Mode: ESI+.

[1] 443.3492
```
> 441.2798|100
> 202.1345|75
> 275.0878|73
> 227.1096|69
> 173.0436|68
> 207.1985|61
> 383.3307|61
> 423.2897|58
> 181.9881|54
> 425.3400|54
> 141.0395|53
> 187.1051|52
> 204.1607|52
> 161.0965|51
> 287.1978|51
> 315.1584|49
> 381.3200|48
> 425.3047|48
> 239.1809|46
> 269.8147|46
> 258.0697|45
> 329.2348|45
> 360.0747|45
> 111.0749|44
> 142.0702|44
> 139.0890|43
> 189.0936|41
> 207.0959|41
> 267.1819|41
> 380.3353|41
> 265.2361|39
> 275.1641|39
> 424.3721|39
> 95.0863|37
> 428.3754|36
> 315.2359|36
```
Tentative composition C29H47O3+. Another ion of the same compound would help confirm this. Much of the strong signal is not assigned to this ion. It comes off at 7.2 min.

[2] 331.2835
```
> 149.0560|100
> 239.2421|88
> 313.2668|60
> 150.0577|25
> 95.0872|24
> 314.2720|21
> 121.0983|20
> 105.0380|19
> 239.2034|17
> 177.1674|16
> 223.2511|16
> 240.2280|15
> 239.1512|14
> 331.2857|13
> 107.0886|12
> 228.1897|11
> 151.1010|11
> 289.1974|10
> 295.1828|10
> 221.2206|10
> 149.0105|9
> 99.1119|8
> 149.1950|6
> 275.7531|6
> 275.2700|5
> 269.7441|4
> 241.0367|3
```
Tentative composition C19H39O4+. Much of the strong signal is not assigned to this ion. It comes off at 7.2 min.

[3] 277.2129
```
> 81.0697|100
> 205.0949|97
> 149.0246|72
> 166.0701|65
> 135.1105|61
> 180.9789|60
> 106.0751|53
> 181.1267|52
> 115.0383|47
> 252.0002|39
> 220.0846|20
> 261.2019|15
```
Tentative composition C18H29O2+. A better scan would help confirm this. It comes off at 7.2 min.

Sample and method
Sample origin: Homo sapiens
Instrument: maXis
Preparation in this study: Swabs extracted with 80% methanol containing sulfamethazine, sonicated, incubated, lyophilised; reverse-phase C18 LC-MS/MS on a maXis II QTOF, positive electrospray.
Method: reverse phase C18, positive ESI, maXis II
Treatment: decomposition of donor body outdoors
Material: skin swab
Extract: 80% methanol
Clinical group: deceased
Project: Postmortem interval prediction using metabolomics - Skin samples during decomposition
